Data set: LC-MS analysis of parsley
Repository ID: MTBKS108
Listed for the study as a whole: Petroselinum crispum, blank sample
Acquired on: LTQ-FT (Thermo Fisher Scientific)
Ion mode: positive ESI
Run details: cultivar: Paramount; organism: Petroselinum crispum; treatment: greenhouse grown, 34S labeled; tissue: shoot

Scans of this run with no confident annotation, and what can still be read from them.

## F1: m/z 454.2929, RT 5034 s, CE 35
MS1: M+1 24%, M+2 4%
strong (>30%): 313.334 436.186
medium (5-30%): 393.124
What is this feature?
Tentative composition C21H45NO7P+. This scan alone may not settle the call. Much of the strong signal is not assigned to this ion.

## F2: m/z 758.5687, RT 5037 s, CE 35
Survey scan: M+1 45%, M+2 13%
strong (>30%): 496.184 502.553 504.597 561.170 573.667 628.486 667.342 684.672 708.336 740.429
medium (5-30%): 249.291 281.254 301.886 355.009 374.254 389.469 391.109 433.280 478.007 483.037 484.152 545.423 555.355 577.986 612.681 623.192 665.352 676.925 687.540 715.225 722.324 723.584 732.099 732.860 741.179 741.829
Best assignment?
Tentative composition C42H81NO8P+. Much of the strong signal is not assigned to this ion.

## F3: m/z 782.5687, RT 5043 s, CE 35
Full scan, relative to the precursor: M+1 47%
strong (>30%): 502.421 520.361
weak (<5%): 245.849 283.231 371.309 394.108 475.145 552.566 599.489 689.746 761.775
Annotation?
Tentative composition C44H81NO8P+. This scan alone may not settle the call.
